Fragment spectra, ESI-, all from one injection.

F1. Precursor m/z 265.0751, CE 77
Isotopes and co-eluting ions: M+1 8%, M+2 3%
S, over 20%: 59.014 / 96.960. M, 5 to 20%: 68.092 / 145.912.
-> Best ion formula, uncertain: C10H17O6S-. Elutes at 140 s.
Peaks:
96.960 HO4S-
59.014 C2H3O2-

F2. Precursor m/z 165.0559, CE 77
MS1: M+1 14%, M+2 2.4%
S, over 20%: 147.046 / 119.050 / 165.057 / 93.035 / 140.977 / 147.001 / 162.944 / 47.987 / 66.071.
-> Ion formula C9H9O3-; adduct and structure open. Elutes at 140 s.

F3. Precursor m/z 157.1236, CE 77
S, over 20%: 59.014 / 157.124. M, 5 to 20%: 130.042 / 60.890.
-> Ion C9H17O2-, likely [M-H]- of C9H18O2; structure open. The spectrum may be mixed. Elutes at 139 s.
Possible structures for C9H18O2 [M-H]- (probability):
Heptyl acetate, CCCCCCCOC(C)=O: 0.28
something else: 0.72
Peaks:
157.124 C9H17O2- precursor
59.014 C2H3O2- (C7H14 lost)

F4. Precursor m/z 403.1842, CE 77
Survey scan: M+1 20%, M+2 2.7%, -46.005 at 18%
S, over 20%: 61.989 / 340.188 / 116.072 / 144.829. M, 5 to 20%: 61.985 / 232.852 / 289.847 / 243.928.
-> Formula candidates: C16H27N4O8- (score 0.27, explains 49%). Elutes at 140 s.

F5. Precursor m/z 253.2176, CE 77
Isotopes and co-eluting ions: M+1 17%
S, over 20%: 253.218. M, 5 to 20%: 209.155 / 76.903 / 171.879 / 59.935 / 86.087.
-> Ion formula C16H29O2-; adduct and structure open. Possibly formed in the source. Elutes at 139 s.

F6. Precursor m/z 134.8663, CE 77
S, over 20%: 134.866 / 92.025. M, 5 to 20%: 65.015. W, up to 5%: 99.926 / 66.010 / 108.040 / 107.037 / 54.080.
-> No confident match or formula. The spectrum may be mixed. Elutes at 137 s.

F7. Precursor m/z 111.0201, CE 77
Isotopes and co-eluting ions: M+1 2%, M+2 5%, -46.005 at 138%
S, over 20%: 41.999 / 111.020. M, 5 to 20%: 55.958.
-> Ion formula C4H3N2O2-; adduct and structure open. This scan alone may not settle the call. Elutes at 141 s.
Peaks:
111.020 C4H3N2O2- precursor
41.999 CNO- (C3H3NO lost)

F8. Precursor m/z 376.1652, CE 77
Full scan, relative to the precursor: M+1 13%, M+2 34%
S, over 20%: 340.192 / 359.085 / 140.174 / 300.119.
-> Ion formula C16H27ClN3O5-; adduct and structure open. This ion alone may not settle the call. Some main peaks are unassigned, so the spectrum may be mixed. Elutes at 137 s.

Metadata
Species: Escherichia coli
Mass spectrometer: Thermo Orbitrap Exploris 240
Time: 4 h
Strain: clinical isolate
Material: bacterial cell pellet
Dose: 4x MIC
Data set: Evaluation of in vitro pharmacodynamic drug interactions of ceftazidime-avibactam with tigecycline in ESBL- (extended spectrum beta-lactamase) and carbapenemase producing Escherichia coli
